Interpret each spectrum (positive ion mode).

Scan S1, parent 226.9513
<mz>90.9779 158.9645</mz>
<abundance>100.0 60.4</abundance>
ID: Reads as salt cluster ion (C3HO4F3Na3+). Confidence 0.97. RT = 14.6 min

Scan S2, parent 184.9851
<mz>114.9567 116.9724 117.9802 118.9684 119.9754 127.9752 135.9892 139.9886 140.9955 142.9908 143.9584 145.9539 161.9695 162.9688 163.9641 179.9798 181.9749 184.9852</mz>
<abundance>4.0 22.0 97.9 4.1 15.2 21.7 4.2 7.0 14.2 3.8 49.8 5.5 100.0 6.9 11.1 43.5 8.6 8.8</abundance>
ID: Likely inorganic or metal-containing ion. Confidence 0.80. RT = 14.7 min

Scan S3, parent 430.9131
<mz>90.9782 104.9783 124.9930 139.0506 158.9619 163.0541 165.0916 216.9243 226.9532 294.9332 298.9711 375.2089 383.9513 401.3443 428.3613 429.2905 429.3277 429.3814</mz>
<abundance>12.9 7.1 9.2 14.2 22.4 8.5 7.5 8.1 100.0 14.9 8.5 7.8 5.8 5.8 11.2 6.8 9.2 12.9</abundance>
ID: Likely inorganic or metal-containing ion. This scan alone may not settle the call. Confidence 0.78. RT = 14.4 min

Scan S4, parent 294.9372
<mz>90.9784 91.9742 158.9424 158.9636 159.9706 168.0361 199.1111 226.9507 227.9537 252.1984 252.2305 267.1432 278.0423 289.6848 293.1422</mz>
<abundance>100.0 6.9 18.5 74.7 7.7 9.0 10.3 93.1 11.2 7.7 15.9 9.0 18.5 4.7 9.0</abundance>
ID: Likely inorganic or metal-containing ion. Confidence 0.80. RT = 14.4 min

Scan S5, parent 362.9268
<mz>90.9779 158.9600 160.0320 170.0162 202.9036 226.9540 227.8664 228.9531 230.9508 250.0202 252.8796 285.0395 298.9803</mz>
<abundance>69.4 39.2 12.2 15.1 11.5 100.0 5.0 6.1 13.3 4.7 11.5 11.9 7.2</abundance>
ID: Likely inorganic or metal-containing ion. Confidence 0.80. RT = 14.5 min

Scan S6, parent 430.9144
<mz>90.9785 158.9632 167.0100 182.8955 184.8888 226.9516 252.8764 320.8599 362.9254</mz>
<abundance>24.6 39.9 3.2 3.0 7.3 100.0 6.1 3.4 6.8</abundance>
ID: Likely inorganic or metal-containing ion. Confidence 0.80. RT = 14.6 min

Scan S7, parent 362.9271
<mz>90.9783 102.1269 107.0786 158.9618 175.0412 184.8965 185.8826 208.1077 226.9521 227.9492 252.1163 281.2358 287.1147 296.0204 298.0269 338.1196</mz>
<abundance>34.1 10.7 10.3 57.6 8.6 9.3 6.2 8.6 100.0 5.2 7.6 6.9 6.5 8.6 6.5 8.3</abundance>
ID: Likely inorganic or metal-containing ion. This scan alone may not settle the call. Confidence 0.78. RT = 14.5 min

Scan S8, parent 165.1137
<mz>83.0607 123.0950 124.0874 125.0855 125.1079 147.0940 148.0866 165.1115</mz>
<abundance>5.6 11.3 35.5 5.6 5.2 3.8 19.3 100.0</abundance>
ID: Losses from the precursor: NH3 to 148.0866. Small ions: 83.0607 C4H7N2+. No formula scored well. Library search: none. RT = 14.6 min

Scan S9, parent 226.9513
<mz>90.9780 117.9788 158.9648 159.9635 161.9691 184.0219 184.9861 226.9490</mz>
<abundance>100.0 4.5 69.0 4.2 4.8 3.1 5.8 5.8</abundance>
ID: Likely inorganic or metal-containing ion. Confidence 0.80. RT = 14.5 min

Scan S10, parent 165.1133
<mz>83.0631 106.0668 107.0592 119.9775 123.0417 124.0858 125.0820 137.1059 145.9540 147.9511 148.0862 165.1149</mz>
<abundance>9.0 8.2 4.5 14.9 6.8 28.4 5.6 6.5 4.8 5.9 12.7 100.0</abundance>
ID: Losses from the precursor: NH3 to 148.0862. Small ions: 148.0862 C8H10N3+. No formula scored well. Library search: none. RT = 14.6 min

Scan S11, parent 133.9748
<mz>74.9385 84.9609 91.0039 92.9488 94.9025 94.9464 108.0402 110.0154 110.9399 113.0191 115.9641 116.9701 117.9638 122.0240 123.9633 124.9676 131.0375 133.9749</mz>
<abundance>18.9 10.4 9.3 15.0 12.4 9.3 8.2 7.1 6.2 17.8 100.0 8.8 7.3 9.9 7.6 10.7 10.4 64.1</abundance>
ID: Likely inorganic or metal-containing ion. This scan alone may not settle the call. Confidence 0.78. RT = 14.7 min

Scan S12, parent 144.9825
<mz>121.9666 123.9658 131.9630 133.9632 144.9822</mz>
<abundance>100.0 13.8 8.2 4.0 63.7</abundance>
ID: Likely inorganic or metal-containing ion. Confidence 0.80. RT = 14.6 min

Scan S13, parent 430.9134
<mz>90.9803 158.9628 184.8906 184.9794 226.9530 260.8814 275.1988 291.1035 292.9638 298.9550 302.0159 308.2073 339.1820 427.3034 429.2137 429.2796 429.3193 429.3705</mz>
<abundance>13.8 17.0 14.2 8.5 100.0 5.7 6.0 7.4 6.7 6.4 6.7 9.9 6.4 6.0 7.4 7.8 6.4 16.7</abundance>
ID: Likely inorganic or metal-containing ion. This scan alone may not settle the call. Confidence 0.78. RT = 14.4 min

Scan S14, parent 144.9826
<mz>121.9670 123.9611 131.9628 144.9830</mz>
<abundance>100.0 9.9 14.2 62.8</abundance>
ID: Likely inorganic or metal-containing ion. Confidence 0.80. RT = 14.6 min

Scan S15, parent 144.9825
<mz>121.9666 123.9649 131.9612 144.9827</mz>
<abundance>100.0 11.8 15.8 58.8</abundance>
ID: Likely inorganic or metal-containing ion. Confidence 0.80. RT = 14.6 min

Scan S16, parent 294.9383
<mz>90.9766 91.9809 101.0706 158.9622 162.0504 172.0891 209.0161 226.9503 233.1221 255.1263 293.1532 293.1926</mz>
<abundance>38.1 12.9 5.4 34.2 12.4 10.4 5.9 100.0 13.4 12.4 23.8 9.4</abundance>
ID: Likely inorganic or metal-containing ion. Confidence 0.80. RT = 14.4 min

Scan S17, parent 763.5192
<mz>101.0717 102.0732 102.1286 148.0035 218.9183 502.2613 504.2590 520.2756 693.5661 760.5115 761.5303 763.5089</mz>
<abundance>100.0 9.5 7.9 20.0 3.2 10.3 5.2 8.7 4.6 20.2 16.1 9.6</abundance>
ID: Small ions: 102.1286 C6H16N+, 101.0717 C4H9N2O+. No formula scored well. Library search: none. RT = 14.6 min

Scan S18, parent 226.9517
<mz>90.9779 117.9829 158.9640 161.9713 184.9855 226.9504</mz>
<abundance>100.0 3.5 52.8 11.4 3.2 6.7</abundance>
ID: Likely inorganic or metal-containing ion. Confidence 0.80. RT = 14.5 min

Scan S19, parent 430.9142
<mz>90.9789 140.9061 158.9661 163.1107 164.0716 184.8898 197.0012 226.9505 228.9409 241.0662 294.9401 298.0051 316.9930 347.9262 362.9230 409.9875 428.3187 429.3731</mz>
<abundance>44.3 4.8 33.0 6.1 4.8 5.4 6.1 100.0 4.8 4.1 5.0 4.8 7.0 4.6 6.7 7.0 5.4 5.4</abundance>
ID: Likely inorganic or metal-containing ion. Confidence 0.80. RT = 14.6 min

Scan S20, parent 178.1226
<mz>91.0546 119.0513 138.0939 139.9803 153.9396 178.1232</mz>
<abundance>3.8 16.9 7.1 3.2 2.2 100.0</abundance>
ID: The ion is C11H16NO+. RT = 14.7 min

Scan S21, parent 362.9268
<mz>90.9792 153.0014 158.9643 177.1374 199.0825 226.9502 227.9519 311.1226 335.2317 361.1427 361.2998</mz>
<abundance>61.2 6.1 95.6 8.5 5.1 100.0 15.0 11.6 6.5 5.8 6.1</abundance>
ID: Likely inorganic or metal-containing ion. Confidence 0.80. RT = 14.5 min

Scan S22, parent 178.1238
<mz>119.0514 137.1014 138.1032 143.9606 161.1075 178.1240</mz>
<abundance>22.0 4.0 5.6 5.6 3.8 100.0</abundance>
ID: Ion formula probably C11H16NO+. This scan alone may not settle the call. RT = 14.6 min

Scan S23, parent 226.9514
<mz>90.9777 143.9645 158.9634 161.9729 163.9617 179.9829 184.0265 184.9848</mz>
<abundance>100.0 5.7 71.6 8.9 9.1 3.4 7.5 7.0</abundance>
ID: Likely inorganic or metal-containing ion. Confidence 0.80. RT = 14.5 min

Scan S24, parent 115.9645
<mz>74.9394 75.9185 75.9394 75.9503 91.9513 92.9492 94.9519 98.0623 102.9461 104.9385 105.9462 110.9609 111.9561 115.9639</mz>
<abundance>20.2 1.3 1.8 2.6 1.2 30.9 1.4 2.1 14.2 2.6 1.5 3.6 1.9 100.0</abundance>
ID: Likely inorganic or metal-containing ion. Confidence 0.80. RT = 14.7 min

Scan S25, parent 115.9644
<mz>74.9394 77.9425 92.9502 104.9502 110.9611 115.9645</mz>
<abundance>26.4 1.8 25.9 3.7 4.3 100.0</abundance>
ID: Reads as nickel adduct ion (NiC2H4NO+). Confidence 0.61. RT = 14.7 min

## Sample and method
Source: Mus musculus
MS platform: maXis
Run details: time: 5 months; antibiotics: none; material: feces; health: NASH driven HCC, TGFbRflox/flox; extract: ethanol-water (9:1); method: reverse phase C18, ESI positive, maXis Impact HD; strain: FVB; treatment: high-fat diet
Title: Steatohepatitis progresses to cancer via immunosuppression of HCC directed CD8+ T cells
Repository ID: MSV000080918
